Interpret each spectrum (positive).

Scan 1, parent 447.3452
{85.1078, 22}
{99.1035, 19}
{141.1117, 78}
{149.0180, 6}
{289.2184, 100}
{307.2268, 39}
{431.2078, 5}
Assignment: Best ion formula, uncertain: C28H47O4+. Eluted at 3701 s.

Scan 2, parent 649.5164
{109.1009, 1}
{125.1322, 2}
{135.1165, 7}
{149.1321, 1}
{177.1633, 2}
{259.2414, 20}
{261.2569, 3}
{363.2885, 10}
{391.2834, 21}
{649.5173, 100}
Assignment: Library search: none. Tentative formulas, best first: C43H69O4+ (score 0.62, explains 100%). Top candidate: [M+H]+ of C43H68O4. Under C43H69O4+: peaks explained: 391.2834 C24H39O4+, 363.2885 C23H39O3+, 261.2569 C19H33+, 259.2414 C19H31+, 177.1633 C13H21+, 149.1321 C11H17+, 135.1165 C10H15+, 125.1322 C9H17+, 109.1009 C8H13+. Eluted at 3707 s.

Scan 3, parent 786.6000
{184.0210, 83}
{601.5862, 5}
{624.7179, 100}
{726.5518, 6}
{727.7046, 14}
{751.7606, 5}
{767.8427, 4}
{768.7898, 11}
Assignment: Best ion formula, uncertain: C44H85NO8P+. A better scan would help confirm this. Much of the strong signal is not assigned to this ion. Eluted at 3715 s.

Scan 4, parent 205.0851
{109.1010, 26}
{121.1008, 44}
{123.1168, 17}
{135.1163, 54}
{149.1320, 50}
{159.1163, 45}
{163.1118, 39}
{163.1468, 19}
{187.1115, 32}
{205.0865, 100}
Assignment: Best ion formula, uncertain: C12H13O3+. This spectrum alone may not be enough to confirm it. Eluted at 3725 s.

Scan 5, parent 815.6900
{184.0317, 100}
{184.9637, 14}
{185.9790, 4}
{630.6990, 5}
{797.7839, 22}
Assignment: Best ion formula, uncertain: C47H94N2O6P+. The selected precursor is its M+2 isotope peak. Eluted at 3728 s.

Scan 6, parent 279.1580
{149.0228, 100} = C8H5O3+
Assignment: Tentatively Dibutyl phthalate, CCCCOC(=O)c1ccccc1C(=O)OCCCC or a related isomer (C16H22O4, [M+H]+). Likely class: Benzene and substituted derivatives. Confidence 0.52. Eluted at 3729 s.
Chance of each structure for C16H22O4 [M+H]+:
0.52 Dibutyl phthalate, CCCCOC(=O)c1ccccc1C(=O)OCCCC
0.07 Diisobutyl phthalate, CC(C)COC(=O)c1ccccc1C(=O)OCC(C)C
0.05 MEHP, CCCCC(CC)COC(=O)c1ccccc1C(=O)O
0.36 none of these

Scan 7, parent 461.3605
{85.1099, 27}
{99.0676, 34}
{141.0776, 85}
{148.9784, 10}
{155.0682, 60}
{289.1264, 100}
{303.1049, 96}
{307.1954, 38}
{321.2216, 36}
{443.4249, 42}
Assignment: Ion formula C29H49O4+; adduct and structure open. A better scan would help confirm this. Much of the strong signal is not assigned to this ion. Eluted at 3732 s.

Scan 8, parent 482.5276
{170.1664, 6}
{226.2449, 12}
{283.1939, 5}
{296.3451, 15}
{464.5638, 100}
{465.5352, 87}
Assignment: Likely inorganic or metal-containing ion. Confidence 0.65. Eluted at 3748 s.

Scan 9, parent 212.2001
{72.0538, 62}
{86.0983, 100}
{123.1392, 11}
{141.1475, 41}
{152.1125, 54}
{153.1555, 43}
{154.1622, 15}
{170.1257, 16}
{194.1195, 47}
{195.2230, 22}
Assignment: Best ion formula, uncertain: C13H26NO+. Much of the strong signal is not assigned to this ion. Eluted at 3760 s.

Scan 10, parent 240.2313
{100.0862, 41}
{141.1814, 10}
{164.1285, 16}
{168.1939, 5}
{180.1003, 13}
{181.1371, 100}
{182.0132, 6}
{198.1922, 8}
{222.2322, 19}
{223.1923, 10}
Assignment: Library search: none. No formula scored well. Eluted at 3762 s.

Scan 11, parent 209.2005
{100.1119, 6} = C6H14N+
{139.1226, 2} = C8H15N2+
{153.1383, 1} = C9H17N2+
{182.1898, 4} = C12H24N+
{209.2005, 100} = C13H25N2+ precursor
Assignment: Ion C13H25N2+, likely [M+H]+ of C13H24N2; structure open. Confidence 0.82. Eluted at 3764 s.

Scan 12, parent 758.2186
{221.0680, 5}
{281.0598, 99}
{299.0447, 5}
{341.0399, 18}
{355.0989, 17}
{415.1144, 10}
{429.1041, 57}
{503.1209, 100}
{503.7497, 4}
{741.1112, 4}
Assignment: Likely siloxane background ion. A better scan would help confirm this. Confidence 0.93. Eluted at 3766 s.

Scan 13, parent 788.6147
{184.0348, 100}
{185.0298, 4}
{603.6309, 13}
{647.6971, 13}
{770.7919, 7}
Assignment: Best ion formula, uncertain: C44H87NO8P+. Eluted at 3768 s.

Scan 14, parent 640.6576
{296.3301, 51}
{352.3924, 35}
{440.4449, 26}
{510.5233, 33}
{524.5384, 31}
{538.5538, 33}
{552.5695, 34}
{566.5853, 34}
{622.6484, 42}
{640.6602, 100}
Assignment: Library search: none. Tentative formulas, best first: C41H86NO3+ (score 0.90, explains 97%). Top candidate: [M+H]+ of C41H85NO3. Under C41H86NO3+: fragments: 622.6484 C41H84NO2+, 566.5853 C37H76NO2+, 552.5695 C36H74NO2+, 538.5538 C35H72NO2+, 524.5384 C34H70NO2+, 510.5233 C33H68NO2+, 440.4449 C28H58NO2+, 352.3924 C24H50N+, 296.3301 C20H42N+. Neutral losses: H2O to 622.6484. Eluted at 3773 s.

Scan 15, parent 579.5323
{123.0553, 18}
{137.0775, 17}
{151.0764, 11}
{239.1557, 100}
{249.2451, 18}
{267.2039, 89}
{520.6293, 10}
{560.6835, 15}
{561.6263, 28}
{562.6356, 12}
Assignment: Ion formula C37H71O4+; adduct and structure open. A better scan would help confirm this. Eluted at 3778 s.

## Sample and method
Organism: Homo sapiens
Mass spectrometer: LTQ Orbitrap Velos
Material: primary lung fibroblasts
Treatment: icMERS-CoV infection
Time: 0 h
Method: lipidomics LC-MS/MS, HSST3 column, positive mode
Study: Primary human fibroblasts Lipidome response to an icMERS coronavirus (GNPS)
